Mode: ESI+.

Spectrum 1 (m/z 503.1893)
(85.0291 8)[C4H5O2+] (137.0601 17)[C8H9O2+] (163.0608 7)[C6H11O5+] (188.0715 7) (205.0476 50)[C9H10NaO4+] (293.0971 7) (307.1154 8) (341.1934 5) (367.1507 5) (503.1886 100)[precursor]
ID: Best ion formula, uncertain: C24H32NaO10+. (p = 0.51). Retention 8.7 min.

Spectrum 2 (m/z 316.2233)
(86.0971 70)[C5H12N+] (87.0447 44)[C4H7O2+] (91.0548 59)[C7H7+] (121.0653 45)[C8H9O+] (137.0597 41)[C8H9O2+] (138.0916 68)[C8H12NO+] (162.0555 48)[C9H8NO2+] (163.0589 42) (166.0870 100)[C9H12NO2+] (281.1023 76)
ID: Ion C15H30N3O4+, likely [M+H]+ of C15H29N3O4; structure open. A better scan would help confirm this. (p = 0.90). Retention 8.8 min.
Chance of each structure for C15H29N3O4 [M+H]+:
- 12% Leu-Ala-Leu, CC(C)CC(N)C(=O)NC(C)C(=O)NC(CC(C)C)C(=O)O
- 88% none of these

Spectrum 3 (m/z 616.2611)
(106.0418 14)[C7H6O+•] (121.0652 21)[C8H9O+] (149.0600 43)[C9H9O2+] (153.0912 13)[C9H13O2+] (161.0600 16)[C10H9O2+] (177.0550 25)[C10H9O3+] (181.0862 22)[C10H13O3+] (191.0706 24)[C11H11O3+] (193.0863 31)[C11H13O3+] (209.0812 100)[C11H13O4+]
ID: Tentatively COc1cc(C=CCO)cc(OC)c1OC(CO)C(O)c1cc(OC)c(OC2OC(CO)C(O)C(O)C2O)c(OC)c1 or a related isomer (C28H38O14, [M+NH4]+). (p = 0.52). Retention 8.7 min.

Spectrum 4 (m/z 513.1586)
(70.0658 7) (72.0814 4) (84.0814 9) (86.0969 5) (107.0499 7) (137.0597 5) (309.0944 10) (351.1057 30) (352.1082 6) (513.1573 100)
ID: Losses from the precursor: C6H10O5 to 351.1057. Fragments with one fitting formula: 107.0499 C7H7O+, 86.0969 C5H12N+, 84.0814 C5H10N+, 72.0814 C4H10N+, 70.0658 C4H8N+. Possible markers: 86.0969 (leucine or isoleucine immonium), 84.0814 (lysine or pipecolate immonium), 70.0658 (proline immonium). Retention 8.7 min.

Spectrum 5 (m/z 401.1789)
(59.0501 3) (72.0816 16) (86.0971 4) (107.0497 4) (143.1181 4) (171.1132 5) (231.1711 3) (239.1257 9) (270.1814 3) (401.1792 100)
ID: Losses from the precursor: C6H10O5 to 239.1257. Fragments with one fitting formula: 171.1132 C8H15N2O2+, 143.1181 C7H15N2O+, 107.0497 C7H7O+, 86.0971 C5H12N+, 72.0816 C4H10N+. Possible markers: 86.0971 (leucine or isoleucine immonium). Retention 8.8 min.

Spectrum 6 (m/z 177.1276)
(79.0549 27)[C6H7+ (loss of C6H10O)] (88.0222 48) (91.0548 35)[C7H7+ (loss of C5H10O)] (93.0705 43)[C7H9+ (loss of C5H8O)] (107.0861 29)[C8H11+ (loss of C4H6O)] (131.0860 22)[C10H11+ (loss of C2H6O)] (133.1016 32)[C10H13+ (loss of C2H4O)] (135.1172 28)[C10H15+ (loss of C2H2O)] (159.1172 30)[C12H15+ (loss of H2O)] (177.1276 100)[precursor]
ID: Composition C12H17O+; not identified further. (p = 1.00). Retention 8.8 min.

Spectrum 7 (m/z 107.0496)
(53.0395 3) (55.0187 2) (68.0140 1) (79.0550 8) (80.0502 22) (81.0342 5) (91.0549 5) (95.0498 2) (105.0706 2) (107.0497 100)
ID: Composition C7H7O+; not identified further. Possibly formed in the source. Retention 8.8 min.

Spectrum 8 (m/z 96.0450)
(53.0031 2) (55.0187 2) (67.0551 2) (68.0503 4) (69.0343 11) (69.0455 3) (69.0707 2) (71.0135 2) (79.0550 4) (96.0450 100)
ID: Losses from the precursor: HCN to 69.0343, CO to 68.0503. Fragments with one fitting formula: 69.0343 C4H5O+. Retention 8.8 min.

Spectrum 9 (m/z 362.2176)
(70.0659 100)[C4H8N+] (72.0817 11)[C4H10N+] (81.0703 8)[C6H9+] (91.0548 8)[C7H7+] (95.0862 7)[C7H11+] (106.0507 10)[C3H8NO3+] (137.0598 9)[C8H9O2+] (197.1288 11) (263.1398 34) (344.2439 7)
ID: Best ion formula, uncertain: C17H32NO7+. The call may need more than this one scan. (p = 0.69). Retention 8.7 min.

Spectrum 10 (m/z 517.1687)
(86.0969 1) (205.0476 42)[C9H10NaO4+] (206.0517 4) (218.0551 2) (293.0999 4)[C13H18NaO6+] (307.1158 3)[C14H20NaO6+] (442.1247 1) (517.1688 100)[precursor]
ID: Ion C24H30NaO11+, likely [M+Na]+ of C24H30O11; structure open. (p = 0.78). Retention 8.8 min.

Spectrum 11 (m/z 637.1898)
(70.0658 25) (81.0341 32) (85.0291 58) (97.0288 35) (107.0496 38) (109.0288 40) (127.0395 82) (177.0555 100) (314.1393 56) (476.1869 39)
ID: Fragments with one fitting formula: 127.0395 C6H7O3+, 109.0288 C6H5O2+, 107.0496 C7H7O+, 97.0288 C5H5O2+, 85.0291 C4H5O2+, 81.0341 C5H5O+, 70.0658 C4H8N+. Possible markers: 70.0658 (proline immonium). Retention 8.8 min.

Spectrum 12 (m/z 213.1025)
(79.0550 18)[C6H7+] (81.0706 43)[C6H9+] (93.0705 40)[C7H9+] (95.0862 26) (99.0811 17) (135.1172 45) (177.1277 21) (195.0921 100)[C13H11N2+ (loss of H2O)] (196.0957 23) (213.1027 33)[precursor]
ID: Ion C13H13N2O+, likely [M+H]+ of C13H12N2O; structure open. (p = 0.83). Retention 8.7 min.
Chance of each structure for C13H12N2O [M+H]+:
- 10% Cordysinin C, CC(O)c1nccc2c1[nH]c1ccccc12
- 7% 1-(9H-pyrido[3,4-b]indol-3-yl)ethanol, CC(O)c1cc2c(cn1)[nH]c1ccccc12
- 83% none of these

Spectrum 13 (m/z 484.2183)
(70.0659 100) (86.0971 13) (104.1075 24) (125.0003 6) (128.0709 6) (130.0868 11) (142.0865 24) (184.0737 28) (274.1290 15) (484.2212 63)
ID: Fragments with one fitting formula: 142.0865 C7H12NO2+, 130.0868 C6H12NO2+, 128.0709 C6H10NO2+, 104.1075 C5H14NO+, 86.0971 C5H12N+, 70.0659 C4H8N+. Possible markers: 104.1075 (choline), 70.0659 (proline immonium). Retention 8.8 min.

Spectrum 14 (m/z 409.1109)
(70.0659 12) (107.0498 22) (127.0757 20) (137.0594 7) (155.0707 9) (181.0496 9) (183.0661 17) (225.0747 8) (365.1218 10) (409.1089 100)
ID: Losses from the precursor: CO2 to 365.1218. Fragments with one fitting formula: 155.0707 C8H11O3+, 127.0757 C7H11O2+, 107.0498 C7H7O+, 70.0659 C4H8N+. Possible markers: 70.0659 (proline immonium). Retention 8.7 min.

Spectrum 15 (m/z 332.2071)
(86.0970 18)[C5H12N+] (97.0288 17)[C5H5O2+] (97.1019 21)[C7H13+] (98.9847 18) (109.0290 46)[C6H5O2+] (137.0601 100)[C8H9O2+] (163.0752 21)[C10H11O2+] (165.0549 32)[C9H9O3+] (167.0712 17)[C9H11O3+] (189.1124 29)[C9H17O4+]
ID: Best ion formula, uncertain: C16H30NO6+. Another ion of the same compound would help confirm this. (p = 0.73). Retention 8.8 min.

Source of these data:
Organism: Cyrtopodium glutiniferum
Instrument: Q Exactive Plus
Preparation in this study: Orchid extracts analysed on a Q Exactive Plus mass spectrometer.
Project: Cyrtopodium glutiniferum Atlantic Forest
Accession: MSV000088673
